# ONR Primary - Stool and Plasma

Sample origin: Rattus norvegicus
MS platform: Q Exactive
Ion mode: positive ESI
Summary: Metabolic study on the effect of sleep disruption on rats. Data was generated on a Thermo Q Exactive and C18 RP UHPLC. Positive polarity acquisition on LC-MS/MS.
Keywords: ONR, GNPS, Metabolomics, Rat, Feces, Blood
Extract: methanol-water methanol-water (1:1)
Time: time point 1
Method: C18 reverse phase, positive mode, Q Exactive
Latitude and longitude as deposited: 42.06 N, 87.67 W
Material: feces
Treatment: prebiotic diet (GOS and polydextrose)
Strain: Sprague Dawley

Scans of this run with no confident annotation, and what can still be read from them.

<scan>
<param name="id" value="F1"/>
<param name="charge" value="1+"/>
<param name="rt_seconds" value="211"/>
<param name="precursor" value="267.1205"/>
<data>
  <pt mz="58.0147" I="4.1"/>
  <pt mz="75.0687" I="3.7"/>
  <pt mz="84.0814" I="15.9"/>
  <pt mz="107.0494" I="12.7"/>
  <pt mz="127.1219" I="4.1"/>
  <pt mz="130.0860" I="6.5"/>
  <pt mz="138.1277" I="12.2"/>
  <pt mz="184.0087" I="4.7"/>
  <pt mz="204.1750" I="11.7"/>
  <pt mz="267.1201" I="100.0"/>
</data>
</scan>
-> Fragments with one fitting formula: 84.0814 C5H10N+. Often a marker: 84.0814 (lysine or pipecolate immonium); isomers are possible. Formula: undetermined. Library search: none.

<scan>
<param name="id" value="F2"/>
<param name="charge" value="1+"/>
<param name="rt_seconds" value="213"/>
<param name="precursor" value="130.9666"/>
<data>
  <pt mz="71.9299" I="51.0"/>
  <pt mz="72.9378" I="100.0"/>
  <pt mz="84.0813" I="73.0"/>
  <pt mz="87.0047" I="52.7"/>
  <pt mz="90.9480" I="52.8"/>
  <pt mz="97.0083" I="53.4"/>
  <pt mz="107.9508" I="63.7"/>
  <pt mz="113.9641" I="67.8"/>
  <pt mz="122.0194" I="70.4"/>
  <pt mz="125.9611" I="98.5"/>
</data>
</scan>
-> Likely inorganic or metal-containing ion.

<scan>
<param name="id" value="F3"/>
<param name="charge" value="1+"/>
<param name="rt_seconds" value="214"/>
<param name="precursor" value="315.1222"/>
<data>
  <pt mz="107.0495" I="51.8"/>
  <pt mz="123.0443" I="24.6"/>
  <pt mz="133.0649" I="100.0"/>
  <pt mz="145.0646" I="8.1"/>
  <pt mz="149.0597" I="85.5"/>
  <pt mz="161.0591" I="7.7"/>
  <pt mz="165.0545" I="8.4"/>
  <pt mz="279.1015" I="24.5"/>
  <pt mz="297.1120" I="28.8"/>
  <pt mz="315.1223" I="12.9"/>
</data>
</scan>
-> [M+H]+ of C18H18O5; a weak lead is 6-Hydroxyenterolactone, O=C1OCC(Cc2cccc(O)c2)C1Cc1cc(O)ccc1O or something close to it. Class: Furanoid lignans.
Assigned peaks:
315.1223 = precursor
297.1120 = C18H17O4+ loss of H2O
279.1015 = C18H15O3+ loss of 2 H2O
165.0545 = C9H9O3+ loss of C9H10O2
161.0591 = C10H9O2+ loss of C8H10O3
149.0597 = C9H9O2+ loss of C9H10O3
145.0646 = C10H9O+ loss of C8H10O4
133.0649 = C9H9O+ loss of C9H10O4
123.0443 = C7H7O2+ loss of C11H12O3
107.0495 = C7H7O+
Chance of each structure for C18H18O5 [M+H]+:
5-Hydroxyenterolactone, O=C1OCC(Cc2cccc(O)c2)C1Cc1cc(O)cc(O)c1 (0.26)
4'-Hydroxyenterolactone, O=C1OCC(Cc2ccc(O)c(O)c2)C1Cc1cccc(O)c1 (0.10)
4-Hydroxyenterolactone, O=C1OCC(Cc2cccc(O)c2)C1Cc1ccc(O)c(O)c1 (0.08)
6'-Hydroxyenterolactone, O=C1OCC(Cc2cc(O)ccc2O)C1Cc1cccc(O)c1 (0.04)
6-Hydroxyenterolactone, O=C1OCC(Cc2cccc(O)c2)C1Cc1cc(O)ccc1O (0.04)
none of these (0.48)

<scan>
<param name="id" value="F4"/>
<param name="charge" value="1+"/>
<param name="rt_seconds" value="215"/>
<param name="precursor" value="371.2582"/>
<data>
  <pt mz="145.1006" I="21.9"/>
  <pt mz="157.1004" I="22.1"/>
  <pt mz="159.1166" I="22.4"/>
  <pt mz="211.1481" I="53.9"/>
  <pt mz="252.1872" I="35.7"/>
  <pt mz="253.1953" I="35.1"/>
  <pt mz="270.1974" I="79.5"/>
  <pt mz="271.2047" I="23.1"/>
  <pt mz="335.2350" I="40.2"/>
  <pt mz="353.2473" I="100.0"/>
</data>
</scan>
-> Fragments with one fitting formula: 159.1166 C12H15+. Formula: undetermined. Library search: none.

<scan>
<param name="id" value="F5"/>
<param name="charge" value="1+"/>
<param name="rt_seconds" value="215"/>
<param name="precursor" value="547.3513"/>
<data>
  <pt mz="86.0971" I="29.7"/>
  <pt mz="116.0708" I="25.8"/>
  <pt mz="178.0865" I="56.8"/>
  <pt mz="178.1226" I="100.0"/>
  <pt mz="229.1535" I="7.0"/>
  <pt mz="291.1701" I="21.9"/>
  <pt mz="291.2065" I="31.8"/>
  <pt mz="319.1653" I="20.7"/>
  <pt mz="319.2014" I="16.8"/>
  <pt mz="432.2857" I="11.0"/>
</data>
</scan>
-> Fragments with one fitting formula: 116.0708 C5H10NO2+, 86.0971 C5H12N+. Often a marker: 86.0971 (leucine or isoleucine immonium); isomers are possible. Formula: undetermined. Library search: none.

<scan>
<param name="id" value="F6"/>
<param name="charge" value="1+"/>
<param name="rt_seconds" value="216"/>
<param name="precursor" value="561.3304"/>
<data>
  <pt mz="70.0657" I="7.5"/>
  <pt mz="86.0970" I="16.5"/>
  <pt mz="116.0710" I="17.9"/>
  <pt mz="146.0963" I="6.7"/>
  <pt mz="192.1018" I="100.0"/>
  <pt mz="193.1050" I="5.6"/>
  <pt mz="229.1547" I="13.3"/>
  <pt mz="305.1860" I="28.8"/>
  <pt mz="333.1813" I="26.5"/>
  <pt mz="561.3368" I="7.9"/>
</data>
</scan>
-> Ion formula probably C29H45N4O7+.
Assigned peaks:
333.1813 = C18H25N2O4+
305.1860 = C17H25N2O3+
229.1547 = C11H21N2O3+
192.1018 = C11H14NO2+
146.0963 = C10H12N+
116.0710 = C5H10NO2+
86.0970 = C5H12N+
70.0657 = C4H8N+

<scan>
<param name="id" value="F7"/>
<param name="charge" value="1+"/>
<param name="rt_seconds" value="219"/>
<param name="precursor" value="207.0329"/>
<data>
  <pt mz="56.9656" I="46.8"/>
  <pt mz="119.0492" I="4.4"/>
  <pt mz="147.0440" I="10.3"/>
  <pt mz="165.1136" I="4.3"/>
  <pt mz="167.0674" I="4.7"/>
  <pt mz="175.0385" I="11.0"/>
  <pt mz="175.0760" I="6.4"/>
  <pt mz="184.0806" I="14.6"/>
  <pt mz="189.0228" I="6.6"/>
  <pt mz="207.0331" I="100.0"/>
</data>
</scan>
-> Likely calcium adduct ion: CaC9H11O3+.

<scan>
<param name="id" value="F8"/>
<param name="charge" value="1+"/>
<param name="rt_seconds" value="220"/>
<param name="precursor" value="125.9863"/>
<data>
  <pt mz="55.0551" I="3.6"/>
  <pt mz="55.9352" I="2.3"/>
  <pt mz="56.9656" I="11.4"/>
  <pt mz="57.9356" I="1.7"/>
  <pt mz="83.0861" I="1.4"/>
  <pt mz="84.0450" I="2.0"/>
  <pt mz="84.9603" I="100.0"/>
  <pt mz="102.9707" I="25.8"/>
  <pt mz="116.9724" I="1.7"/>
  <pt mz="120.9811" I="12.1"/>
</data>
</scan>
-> Likely calcium adduct ion: CaC3H4NO2+.

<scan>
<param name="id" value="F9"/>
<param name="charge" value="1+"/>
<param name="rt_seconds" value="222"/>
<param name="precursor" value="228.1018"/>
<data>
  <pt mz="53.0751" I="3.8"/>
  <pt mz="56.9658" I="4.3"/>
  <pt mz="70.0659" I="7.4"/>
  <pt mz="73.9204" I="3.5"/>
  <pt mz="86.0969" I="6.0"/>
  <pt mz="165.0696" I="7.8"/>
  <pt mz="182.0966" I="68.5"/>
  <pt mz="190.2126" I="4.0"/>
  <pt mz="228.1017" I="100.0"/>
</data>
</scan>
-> C14H14NO2+; most likely C14H13NO2 as [M+H]+. No structure assigned.
Assigned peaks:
228.1017 = precursor
182.0966 = C13H12N+ loss of CH2O2
165.0696 = C13H9+ loss of CH5NO2
70.0659 = C4H8N+ loss of C10H6O2

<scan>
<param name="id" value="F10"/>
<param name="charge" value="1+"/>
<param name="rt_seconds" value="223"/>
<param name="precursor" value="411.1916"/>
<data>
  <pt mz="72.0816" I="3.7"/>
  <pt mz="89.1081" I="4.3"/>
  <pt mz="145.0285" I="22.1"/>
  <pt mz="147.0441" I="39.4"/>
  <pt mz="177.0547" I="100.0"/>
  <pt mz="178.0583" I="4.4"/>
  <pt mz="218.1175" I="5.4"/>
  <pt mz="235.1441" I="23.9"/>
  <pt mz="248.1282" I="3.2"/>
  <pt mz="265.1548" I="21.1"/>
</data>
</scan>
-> [M+H]+ of C23H26N2O5, probably COc1cc(C=CC(=O)NCCCCNC(=O)C=Cc2ccc(O)cc2)ccc1O. Class: Cinnamic acids and derivatives.
Assigned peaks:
265.1548 = C14H21N2O3+ loss of C9H6O2
235.1441 = C13H19N2O2+ loss of C10H8O3
218.1175 = C13H16NO2+ loss of C10H11NO3
177.0547 = C10H9O3+ feruloyl acylium
147.0441 = C9H7O2+ coumaroyl acylium
145.0285 = C9H5O2+
89.1081 = C4H13N2+
Chance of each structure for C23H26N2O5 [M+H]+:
COc1cc(C=CC(=O)NCCCCNC(=O)C=Cc2ccc(O)cc2)ccc1O (0.73)
Coumaroyl feruloylputrescine, COc1cc(C=CC(=O)N(CCCCN)C(=O)C=Cc2ccc(O)cc2)ccc1O (0.04)
none of these (0.23)

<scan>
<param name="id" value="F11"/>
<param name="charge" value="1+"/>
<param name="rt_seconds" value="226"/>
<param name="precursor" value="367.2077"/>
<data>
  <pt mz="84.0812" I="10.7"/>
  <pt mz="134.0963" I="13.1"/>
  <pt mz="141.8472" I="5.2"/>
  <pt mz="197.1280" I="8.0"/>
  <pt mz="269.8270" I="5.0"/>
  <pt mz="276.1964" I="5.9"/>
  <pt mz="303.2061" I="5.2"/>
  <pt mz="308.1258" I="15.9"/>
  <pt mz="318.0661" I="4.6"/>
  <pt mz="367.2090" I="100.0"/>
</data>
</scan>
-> Fragments with one fitting formula: 134.0963 C9H12N+, 84.0812 C5H10N+. Often a marker: 84.0812 (lysine or pipecolate immonium); isomers are possible. Formula: undetermined. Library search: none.

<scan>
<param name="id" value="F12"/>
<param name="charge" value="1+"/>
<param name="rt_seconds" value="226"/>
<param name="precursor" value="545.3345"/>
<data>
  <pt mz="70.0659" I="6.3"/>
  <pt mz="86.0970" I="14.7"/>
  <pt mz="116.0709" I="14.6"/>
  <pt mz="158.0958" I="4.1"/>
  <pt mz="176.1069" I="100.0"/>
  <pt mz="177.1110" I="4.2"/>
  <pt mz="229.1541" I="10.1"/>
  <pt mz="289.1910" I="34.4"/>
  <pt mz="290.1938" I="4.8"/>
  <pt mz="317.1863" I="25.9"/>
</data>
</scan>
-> C29H45N4O6+; most likely C29H44N4O6 as [M+H]+. No structure assigned.
Assigned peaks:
317.1863 = C18H25N2O3+
289.1910 = C17H25N2O2+
176.1069 = C11H14NO+
158.0958 = C11H12N+
116.0709 = C5H10NO2+
86.0970 = C5H12N+
70.0659 = C4H8N+

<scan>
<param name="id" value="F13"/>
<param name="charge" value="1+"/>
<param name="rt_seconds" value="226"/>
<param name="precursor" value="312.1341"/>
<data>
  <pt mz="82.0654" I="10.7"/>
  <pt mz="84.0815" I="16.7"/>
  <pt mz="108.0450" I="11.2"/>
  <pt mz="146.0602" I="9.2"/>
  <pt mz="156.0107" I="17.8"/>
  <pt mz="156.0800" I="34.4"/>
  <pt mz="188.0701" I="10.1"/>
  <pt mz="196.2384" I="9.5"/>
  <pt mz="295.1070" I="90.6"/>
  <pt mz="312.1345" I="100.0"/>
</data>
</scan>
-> Fragments with one fitting formula: 108.0450 C6H6NO+, 84.0815 C5H10N+, 82.0654 C5H8N+. Often a marker: 84.0815 (lysine or pipecolate immonium); isomers are possible. Formula: undetermined. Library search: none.

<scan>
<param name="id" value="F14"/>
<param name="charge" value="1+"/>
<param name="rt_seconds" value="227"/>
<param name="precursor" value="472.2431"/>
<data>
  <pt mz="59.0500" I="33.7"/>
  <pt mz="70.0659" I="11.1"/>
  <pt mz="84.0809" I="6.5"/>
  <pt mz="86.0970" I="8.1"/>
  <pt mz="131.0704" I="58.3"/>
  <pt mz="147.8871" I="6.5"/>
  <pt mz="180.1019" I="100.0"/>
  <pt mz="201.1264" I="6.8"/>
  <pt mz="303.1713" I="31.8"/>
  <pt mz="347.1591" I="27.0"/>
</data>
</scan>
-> Ion formula probably C25H34N3O6+. This spectrum alone may not be enough to confirm it.
Assigned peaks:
303.1713 = C17H23N2O3+ loss of C8H11NO3
180.1019 = C10H14NO2+
131.0704 = C6H11O3+
86.0970 = C5H12N+
84.0809 = C5H10N+
70.0659 = C4H8N+
59.0500 = C3H7O+
Chance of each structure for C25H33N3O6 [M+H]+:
O=C(C=Cc1ccc(O)c(O)c1)NCCCCNCCCNC(=O)CCc1ccc(O)c(O)c1 (0.10)
NCCCCN(CCCNC(=O)CCc1ccc(O)c(O)c1)C(=O)C=Cc1ccc(O)c(O)c1 (in silico) (0.03)
none of these (0.87)

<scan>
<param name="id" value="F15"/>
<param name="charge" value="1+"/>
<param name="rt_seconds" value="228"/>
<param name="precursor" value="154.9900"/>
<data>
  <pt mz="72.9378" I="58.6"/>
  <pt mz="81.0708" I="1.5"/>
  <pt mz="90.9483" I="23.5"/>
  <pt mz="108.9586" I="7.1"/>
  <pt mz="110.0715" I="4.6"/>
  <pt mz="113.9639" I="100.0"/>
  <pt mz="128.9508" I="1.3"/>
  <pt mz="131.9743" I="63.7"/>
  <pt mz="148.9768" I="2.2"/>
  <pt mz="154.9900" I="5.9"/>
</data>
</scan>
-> Likely inorganic or metal-containing ion.

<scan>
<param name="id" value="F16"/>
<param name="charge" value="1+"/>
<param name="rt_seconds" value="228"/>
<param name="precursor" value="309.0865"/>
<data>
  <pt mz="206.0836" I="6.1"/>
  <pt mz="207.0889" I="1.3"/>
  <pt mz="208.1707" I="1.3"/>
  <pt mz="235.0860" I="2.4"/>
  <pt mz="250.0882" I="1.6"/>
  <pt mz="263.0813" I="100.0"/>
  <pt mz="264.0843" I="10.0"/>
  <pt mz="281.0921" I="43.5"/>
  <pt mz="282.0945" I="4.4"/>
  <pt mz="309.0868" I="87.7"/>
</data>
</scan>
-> [M+H]+ of C17H12N2O4, probably Flazin, O=C(O)c1cc2c([nH]c3ccccc32)c(-c2ccc(CO)o2)n1.
Assigned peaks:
309.0868 = precursor
281.0921 = C16H13N2O3+ loss of CO
263.0813 = C16H11N2O2+ loss of CH2O2
Chance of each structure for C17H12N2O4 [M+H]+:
Flazin, O=C(O)c1cc2c([nH]c3ccccc32)c(-c2ccc(CO)o2)n1 (0.75)
none of these (0.25)

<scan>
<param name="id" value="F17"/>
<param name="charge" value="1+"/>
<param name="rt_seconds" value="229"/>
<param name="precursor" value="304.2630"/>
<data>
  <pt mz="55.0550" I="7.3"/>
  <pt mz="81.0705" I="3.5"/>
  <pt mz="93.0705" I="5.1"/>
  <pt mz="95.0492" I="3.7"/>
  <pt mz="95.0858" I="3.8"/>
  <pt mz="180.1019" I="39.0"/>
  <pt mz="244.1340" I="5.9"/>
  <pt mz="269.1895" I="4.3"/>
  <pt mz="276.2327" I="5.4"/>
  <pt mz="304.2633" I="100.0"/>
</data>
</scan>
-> Ion formula probably C20H34NO+. A better scan would help confirm this.

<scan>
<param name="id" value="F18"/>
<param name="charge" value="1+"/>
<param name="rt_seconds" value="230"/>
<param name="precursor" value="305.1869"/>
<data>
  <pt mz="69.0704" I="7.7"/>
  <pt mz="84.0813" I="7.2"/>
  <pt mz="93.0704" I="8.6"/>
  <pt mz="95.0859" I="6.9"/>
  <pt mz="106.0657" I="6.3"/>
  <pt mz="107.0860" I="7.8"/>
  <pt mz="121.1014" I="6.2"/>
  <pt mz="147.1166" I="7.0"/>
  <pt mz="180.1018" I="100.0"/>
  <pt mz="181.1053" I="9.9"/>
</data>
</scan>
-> Fragments with one fitting formula: 147.1166 C11H15+, 121.1014 C9H13+, 107.0860 C8H11+, 106.0657 C7H8N+, 95.0859 C7H11+, 93.0704 C7H9+, 84.0813 C5H10N+, 69.0704 C5H9+. Formula: undetermined. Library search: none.

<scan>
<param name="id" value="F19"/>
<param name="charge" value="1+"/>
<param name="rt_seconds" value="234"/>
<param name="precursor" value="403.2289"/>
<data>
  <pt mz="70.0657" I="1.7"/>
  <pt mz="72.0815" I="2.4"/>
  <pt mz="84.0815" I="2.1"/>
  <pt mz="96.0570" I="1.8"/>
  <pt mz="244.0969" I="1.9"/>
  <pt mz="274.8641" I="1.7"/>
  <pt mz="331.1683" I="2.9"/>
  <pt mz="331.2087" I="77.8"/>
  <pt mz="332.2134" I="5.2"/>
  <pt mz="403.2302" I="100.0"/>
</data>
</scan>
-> C18H36NaO8+; most likely C18H36O8 as [M+Na]+. No structure assigned. A better scan would help confirm this.
Assigned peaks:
403.2302 = precursor
331.2087 = C15H32NaO6+ loss of C3H4O2
Chance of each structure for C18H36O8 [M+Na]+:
CCC(C)COCCOCCOCCOCCOCCOCCC(=O)O (0.27)
CCCCCOCCOCCOCCOCCOCCOCCC(=O)O (0.24)
none of these (0.49)

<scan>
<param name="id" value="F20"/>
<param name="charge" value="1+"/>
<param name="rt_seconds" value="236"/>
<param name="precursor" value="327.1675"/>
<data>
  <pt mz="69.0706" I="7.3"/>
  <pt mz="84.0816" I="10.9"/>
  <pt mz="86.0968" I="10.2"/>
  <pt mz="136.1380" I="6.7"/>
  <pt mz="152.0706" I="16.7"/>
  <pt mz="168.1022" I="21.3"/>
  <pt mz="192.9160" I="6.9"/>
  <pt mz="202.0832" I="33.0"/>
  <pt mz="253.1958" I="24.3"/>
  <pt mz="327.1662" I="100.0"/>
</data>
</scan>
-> Fragments with one fitting formula: 152.0706 C8H10NO2+, 86.0968 C5H12N+. Often a marker: 86.0968 (leucine or isoleucine immonium); isomers are possible. Formula: undetermined. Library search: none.

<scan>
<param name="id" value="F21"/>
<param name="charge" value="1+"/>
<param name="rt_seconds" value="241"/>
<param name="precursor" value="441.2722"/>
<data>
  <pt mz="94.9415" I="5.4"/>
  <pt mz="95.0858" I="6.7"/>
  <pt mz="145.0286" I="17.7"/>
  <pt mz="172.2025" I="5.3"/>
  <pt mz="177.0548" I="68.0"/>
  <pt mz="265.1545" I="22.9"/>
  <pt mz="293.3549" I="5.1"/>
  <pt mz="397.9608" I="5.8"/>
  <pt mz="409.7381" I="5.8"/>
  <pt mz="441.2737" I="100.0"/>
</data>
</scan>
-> Ion formula probably C24H38N2NaO4+. A better scan would help confirm this.
Assigned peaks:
441.2737 = precursor
265.1545 = C14H21N2O3+ loss of C10H17NaO
177.0548 = C10H9O3+
145.0286 = C9H5O2+
95.0858 = C7H11+
Chance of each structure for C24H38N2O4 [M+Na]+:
CCCCCCCCCC(=O)NCCCCNC(=O)C=Cc1ccc(O)c(OC)c1 (in silico) (0.12)
none of these (0.88)

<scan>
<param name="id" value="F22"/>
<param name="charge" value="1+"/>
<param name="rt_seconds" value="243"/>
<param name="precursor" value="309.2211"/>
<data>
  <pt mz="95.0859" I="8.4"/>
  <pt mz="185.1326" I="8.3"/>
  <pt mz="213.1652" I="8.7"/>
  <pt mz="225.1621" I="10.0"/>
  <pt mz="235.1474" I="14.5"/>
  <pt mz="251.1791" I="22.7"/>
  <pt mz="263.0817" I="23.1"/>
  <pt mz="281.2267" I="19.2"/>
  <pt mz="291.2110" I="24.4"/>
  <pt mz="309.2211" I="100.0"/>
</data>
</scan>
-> Losses from the precursor: H2O to 291.2110, CO to 281.2267. Fragments with one fitting formula: 95.0859 C7H11+. Formula: undetermined. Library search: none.

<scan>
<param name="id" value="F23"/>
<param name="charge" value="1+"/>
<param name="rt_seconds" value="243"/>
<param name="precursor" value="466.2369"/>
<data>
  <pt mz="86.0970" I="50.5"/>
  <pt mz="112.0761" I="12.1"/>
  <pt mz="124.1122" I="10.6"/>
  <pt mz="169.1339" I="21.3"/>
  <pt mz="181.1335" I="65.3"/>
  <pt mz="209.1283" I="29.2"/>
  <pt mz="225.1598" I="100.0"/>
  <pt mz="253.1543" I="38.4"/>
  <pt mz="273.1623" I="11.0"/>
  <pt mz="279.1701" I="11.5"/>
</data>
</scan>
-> Fragments with one fitting formula: 169.1339 C9H17N2O+, 124.1122 C8H14N+, 112.0761 C6H10NO+, 86.0970 C5H12N+. Often a marker: 86.0970 (leucine or isoleucine immonium); isomers are possible. Candidate ion formulas, none certain: C23H36N3O5S+ (87% of fragment height). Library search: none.

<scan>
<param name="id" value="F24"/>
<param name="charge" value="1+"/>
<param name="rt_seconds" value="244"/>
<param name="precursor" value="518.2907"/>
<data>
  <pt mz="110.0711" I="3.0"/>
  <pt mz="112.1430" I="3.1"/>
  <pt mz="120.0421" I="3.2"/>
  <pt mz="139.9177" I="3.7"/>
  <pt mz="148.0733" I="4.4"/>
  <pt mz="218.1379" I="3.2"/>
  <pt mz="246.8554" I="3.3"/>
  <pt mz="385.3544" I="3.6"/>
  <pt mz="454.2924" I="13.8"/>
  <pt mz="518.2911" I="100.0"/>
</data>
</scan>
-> Ion formula probably C27H45NNaO5S+. A better scan would help confirm this.
Assigned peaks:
518.2911 = precursor
454.2924 = C26H41NNaO4+ loss of CH4OS
148.0733 = C7H11NNaO+
120.0421 = C5H7NNaO+

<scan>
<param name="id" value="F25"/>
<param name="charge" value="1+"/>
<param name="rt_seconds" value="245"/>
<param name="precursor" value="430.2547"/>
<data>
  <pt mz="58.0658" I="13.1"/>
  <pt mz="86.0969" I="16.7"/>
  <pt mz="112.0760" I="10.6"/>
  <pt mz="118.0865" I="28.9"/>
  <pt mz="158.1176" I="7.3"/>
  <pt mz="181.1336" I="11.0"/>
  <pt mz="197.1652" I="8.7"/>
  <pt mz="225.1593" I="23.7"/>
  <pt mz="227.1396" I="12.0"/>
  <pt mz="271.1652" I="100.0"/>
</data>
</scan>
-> Candidate ion formulas, none certain: C20H36N3O7+ (86% of fragment height). The first would be C20H35N3O7 as [M+H]+. Assuming C20H36N3O7+: assigned ions: 271.1652 C13H23N2O4+, 227.1396 C11H19N2O3+, 225.1593 C12H21N2O2+, 197.1652 C11H21N2O+, 181.1336 C10H17N2O+, 158.1176 C8H16NO2+, 118.0865 C5H12NO2+, 112.0760 C6H10NO+, 86.0969 C5H12N+, 58.0658 C3H8N+. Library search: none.

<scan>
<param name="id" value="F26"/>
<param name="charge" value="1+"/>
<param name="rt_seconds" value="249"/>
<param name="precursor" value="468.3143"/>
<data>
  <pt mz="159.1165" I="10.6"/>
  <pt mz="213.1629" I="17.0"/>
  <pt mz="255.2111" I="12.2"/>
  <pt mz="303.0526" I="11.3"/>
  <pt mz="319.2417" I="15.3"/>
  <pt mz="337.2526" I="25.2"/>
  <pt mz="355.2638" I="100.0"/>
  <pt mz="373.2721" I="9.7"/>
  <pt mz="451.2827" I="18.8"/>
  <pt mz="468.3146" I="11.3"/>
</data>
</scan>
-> C26H46NO4S+; most likely C26H42O4S as [M+NH4]+. No structure assigned. Class: Steroids and steroid derivatives.
Assigned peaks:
468.3146 = precursor
355.2638 = C24H35O2+ loss of C2H11NO2S
337.2526 = C24H33O+ loss of C2H13NO3S
319.2417 = C24H31+ loss of C2H15NO4S
255.2111 = C19H27+
159.1165 = C12H15+

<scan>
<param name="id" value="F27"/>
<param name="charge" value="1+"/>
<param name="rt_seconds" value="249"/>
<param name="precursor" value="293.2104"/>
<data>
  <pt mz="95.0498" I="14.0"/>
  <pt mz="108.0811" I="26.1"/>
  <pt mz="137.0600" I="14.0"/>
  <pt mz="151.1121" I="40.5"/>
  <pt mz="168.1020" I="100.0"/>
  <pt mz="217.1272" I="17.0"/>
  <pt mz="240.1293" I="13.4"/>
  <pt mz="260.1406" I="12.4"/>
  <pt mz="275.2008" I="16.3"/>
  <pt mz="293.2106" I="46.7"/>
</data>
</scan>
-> Ion formula C18H29O3+; adduct and structure open. A better scan would help confirm this. Some main peaks are unassigned, so the spectrum may be mixed.

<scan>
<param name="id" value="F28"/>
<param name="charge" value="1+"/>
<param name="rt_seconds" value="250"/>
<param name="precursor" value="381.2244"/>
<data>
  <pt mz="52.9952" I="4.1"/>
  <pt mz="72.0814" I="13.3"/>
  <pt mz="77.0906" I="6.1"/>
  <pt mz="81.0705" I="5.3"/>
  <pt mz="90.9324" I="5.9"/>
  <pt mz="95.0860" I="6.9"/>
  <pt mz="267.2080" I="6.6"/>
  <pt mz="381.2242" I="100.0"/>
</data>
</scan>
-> Ion formula probably C19H34NaO6+. Another ion of the same compound would help confirm this.

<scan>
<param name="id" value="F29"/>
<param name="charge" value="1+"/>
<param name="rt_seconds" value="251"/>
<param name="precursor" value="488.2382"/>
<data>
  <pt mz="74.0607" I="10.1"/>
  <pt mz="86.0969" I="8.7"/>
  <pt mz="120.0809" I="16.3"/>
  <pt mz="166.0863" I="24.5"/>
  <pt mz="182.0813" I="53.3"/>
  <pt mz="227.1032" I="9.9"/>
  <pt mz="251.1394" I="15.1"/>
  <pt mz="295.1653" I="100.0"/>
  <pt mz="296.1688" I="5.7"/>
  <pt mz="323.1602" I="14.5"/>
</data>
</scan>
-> Fragments with one fitting formula: 120.0809 C8H10N+, 86.0969 C5H12N+, 74.0607 C3H8NO+. Often a marker: 120.0809 (phenylalanine immonium); isomers are possible. Candidate ion formulas, none certain: C25H34N3O7+ (94% of fragment height). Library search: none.

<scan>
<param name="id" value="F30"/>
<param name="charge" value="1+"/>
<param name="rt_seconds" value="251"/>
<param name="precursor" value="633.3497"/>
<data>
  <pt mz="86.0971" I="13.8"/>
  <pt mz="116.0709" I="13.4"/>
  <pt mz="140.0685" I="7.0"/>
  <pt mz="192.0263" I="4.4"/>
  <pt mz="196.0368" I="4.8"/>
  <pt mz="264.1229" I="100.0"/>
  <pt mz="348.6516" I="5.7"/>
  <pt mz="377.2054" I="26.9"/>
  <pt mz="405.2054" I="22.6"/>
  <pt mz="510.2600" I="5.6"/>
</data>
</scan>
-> Fragments with one fitting formula: 116.0709 C5H10NO2+, 86.0971 C5H12N+. Candidate ion formulas, none certain: C35H50N2NaO7+ (90% of fragment height). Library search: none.

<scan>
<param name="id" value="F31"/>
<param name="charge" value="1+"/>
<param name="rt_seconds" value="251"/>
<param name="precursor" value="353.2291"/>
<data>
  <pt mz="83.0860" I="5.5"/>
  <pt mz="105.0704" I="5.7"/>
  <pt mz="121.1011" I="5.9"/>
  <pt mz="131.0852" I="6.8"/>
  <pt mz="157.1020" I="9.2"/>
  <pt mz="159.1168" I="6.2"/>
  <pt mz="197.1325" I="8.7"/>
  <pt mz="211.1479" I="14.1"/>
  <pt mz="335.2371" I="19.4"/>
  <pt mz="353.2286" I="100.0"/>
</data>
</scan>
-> Fragments with one fitting formula: 159.1168 C12H15+, 157.1020 C12H13+, 131.0852 C10H11+, 121.1011 C9H13+, 105.0704 C8H9+, 83.0860 C6H11+. Formula: undetermined. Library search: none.

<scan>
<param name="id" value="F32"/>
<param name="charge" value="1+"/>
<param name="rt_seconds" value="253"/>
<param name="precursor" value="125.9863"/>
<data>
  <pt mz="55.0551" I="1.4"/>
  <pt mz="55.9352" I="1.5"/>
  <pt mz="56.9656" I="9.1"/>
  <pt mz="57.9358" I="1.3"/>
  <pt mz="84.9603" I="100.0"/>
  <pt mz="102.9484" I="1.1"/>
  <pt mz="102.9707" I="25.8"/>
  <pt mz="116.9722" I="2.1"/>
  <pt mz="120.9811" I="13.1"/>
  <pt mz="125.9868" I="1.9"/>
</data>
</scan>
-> Likely calcium adduct ion: CaC3H4NO2+.

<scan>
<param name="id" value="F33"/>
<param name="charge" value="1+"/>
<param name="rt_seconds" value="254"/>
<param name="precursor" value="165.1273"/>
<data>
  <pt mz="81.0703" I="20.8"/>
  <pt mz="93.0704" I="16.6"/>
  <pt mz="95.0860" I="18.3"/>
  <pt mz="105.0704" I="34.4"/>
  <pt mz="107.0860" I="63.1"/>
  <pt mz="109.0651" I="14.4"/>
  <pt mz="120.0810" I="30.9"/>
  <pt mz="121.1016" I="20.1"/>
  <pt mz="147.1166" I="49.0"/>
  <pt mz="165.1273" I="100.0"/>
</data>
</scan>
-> Losses from the precursor: H2O to 147.1166, C4H8 to 109.0651. Candidate ion formulas, none certain: C11H17O+ (72% of fragment height). Assuming C11H17O+: main product ions: 147.1166 C11H15+, 121.1016 C9H13+, 109.0651 C7H9O+, 107.0860 C8H11+, 105.0704 C8H9+, 95.0860 C7H11+, 93.0704 C7H9+, 81.0703 C6H9+. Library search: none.

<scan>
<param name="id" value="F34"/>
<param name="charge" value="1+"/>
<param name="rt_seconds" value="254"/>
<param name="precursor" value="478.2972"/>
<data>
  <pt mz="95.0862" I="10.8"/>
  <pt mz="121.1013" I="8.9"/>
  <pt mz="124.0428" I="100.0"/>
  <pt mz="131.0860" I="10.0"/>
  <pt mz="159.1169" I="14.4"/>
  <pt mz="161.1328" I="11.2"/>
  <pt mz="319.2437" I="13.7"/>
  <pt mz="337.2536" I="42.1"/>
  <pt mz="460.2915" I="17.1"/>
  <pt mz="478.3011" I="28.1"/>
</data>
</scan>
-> Ion formula probably C27H44NO4S+. A better scan would help confirm this.
Assigned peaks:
478.3011 = precursor
337.2536 = C24H33O+ loss of C3H11NO3S
319.2437 = C24H31+ loss of C3H13NO4S
161.1328 = C12H17+
159.1169 = C12H15+
131.0860 = C10H11+
124.0428 = C3H10NO2S+
121.1013 = C9H13+
95.0862 = C7H11+
